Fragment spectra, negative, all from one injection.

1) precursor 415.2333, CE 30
59.0137/1000 [C2H3O2-], 75.0087/274 [C2H3O3-], 87.0092/332 [C3H3O3-], 103.0821/146, 210.0300/159, 313.8665/150
-> Ion formula probably C21H35O8-. (p = 0.78) The spectrum may be mixed. Retention 334 s.

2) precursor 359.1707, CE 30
59.0138/1000 [C2H3O2-], 59.9208/120, 78.9594/108, 87.0087/133 [C3H3O3-], 121.0321/131, 201.0774/141 [C9H13O5-]
-> Ion formula probably C17H27O8-. (p = 0.65) The spectrum may be mixed. Retention 334 s.

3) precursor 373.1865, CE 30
59.0139/1000 [C2H3O2-], 64.0885/246, 78.0883/228, 87.0088/318 [C3H3O3-], 199.2463/224, 200.8668/219, 249.7565/248
-> Ion formula probably C18H29O8-. (p = 0.65). Retention 334 s.

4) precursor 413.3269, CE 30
57.0439/338, 59.0139/726 [C2H3O2-], 75.0088/1000 [C2H3O3-], 338.3147/670, 353.7908/342, 390.8083/352
-> The ion is C24H45O5-. A better scan would help confirm this. (p = 0.95). Retention 334 s.

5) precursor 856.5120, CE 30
224.0701/159 [C7H15NO5P-], 229.1972/257, 241.2187/271, 257.2271/235 [C19H29-], 273.1855/927 [C18H25O2-], 279.2344/278, 281.2497/293, 301.2170/1000 [C20H29O2-], 445.2420/131 [C32H31NO-•], 782.5019/250
-> Probably PC 38:10, C46H72NO8P, as [M+CH3COO]-. (p = 0.73). Retention 334 s.

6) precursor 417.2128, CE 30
59.0138/1000 [C2H3O2-], 118.0938/53, 130.1409/61, 200.1332/64, 248.2520/58, 253.7659/54, 361.9859/58
-> Ion formula probably C20H33O9-. A better scan would help confirm this. (p = 0.88) The spectrum may be mixed. Retention 334 s.

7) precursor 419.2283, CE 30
59.0139/1000 [C2H3O2-], 113.0608/300 [C6H9O2-], 215.0632/222, 274.6942/215
-> Ion formula probably C20H35O9-. (p = 0.54) The spectrum may be mixed. Retention 334 s.

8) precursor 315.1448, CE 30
59.0137/1000 [C2H3O2-], 87.0090/323 [C3H3O3-], 91.0225/156, 315.1449/301 [precursor]
-> The ion is C15H23O7-. A better scan would help confirm this. (p = 0.93). Retention 334 s.

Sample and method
Instrument: Thermo Orbitrap ID-X Tribrid
Method: negative mode lipidomics, C18
Run type: pooled QC
Sample: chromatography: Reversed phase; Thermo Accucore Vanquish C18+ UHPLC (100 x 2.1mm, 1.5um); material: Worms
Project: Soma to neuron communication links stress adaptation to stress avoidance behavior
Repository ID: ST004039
